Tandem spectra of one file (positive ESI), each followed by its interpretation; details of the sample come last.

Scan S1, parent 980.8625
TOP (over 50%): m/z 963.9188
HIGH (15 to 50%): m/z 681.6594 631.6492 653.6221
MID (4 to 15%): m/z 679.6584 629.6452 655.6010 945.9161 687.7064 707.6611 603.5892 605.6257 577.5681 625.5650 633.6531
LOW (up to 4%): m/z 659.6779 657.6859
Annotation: Best ion formula, uncertain: C63H114NO6+. Much of the strong signal is not assigned to this ion. Elutes at 4355 s.

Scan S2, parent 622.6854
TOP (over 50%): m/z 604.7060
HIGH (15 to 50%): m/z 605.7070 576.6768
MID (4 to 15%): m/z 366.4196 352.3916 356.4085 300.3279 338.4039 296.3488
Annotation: Best ion formula, uncertain: C42H88NO+. A better scan would help confirm this. Elutes at 4373 s.

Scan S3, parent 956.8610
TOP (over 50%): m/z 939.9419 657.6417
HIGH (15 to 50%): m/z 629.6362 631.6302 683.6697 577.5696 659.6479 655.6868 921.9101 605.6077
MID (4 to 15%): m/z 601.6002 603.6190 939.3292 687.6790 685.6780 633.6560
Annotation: Best ion formula, uncertain: C61H114NO6+. Elutes at 4375 s.

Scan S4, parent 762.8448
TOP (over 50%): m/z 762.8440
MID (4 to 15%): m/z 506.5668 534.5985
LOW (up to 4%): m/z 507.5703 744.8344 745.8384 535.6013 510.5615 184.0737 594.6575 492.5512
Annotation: [M]+ of C52H108NO; a weak lead is hexadecyl-hydroxy-dioctadecylazanium, CCCCCCCCCCCCCCCCCC[N+](O)(CCCCCCCCCCCCCCCC)CCCCCCCCCCCCCCCCCC or something close to it. Confidence 0.69. Elutes at 4373 s.
Candidates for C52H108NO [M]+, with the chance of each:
  69% hexadecyl-hydroxy-dioctadecylazanium, CCCCCCCCCCCCCCCCCC[N+](O)(CCCCCCCCCCCCCCCC)CCCCCCCCCCCCCCCCCC
  31% other
Assigned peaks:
  492.5512 C34H70N+
  506.5668 C35H72N+
  510.5615 C34H72NO+
  534.5985 C37H76N+
  594.6575 C40H84NO+
  744.8344 C52H106N+ loss of H2O
  762.8440 C52H108NO+ (precursor)

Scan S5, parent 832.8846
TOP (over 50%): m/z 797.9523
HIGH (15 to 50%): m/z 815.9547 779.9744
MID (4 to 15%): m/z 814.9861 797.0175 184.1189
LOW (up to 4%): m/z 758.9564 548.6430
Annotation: Best ion formula, uncertain: C56H114NO2+. A better scan would help confirm this. Much of the strong signal is not assigned to this ion. Elutes at 4380 s.

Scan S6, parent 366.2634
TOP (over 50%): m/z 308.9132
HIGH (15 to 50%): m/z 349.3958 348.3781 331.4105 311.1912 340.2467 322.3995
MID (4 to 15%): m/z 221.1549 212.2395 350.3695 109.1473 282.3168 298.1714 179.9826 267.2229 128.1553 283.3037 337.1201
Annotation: Best ion formula, uncertain: C21H36NO4+. Much of the strong signal is not assigned to this ion. Elutes at 4357 s.

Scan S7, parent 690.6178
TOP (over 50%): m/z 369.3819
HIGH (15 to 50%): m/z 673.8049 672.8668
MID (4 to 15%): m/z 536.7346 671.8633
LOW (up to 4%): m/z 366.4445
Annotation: Reads as inorganic or metal-containing ion. Confidence 0.65. Elutes at 4369 s.

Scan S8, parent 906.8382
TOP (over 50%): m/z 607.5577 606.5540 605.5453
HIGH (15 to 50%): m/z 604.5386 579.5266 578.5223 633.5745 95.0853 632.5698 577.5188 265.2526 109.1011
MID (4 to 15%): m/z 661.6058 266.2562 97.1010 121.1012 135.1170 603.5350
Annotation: Small ions: 135.1170 C10H15+, 121.1012 C9H13+, 109.1011 C8H13+, 97.1010 C7H13+, 95.0853 C7H11+. No confident formula. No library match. Elutes at 4365 s.

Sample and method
Sample origin: Homo sapiens
Mass spectrometer: LTQ Orbitrap Velos
Run details: treatment: mock infection; material: primary human microvascular endothelial cells; time: 48 h; method: lipidomics, positive mode, HSS T3 column, LTQ Orbitrap Velos; extract: MPLEx chloroform phase (lipids)
Project: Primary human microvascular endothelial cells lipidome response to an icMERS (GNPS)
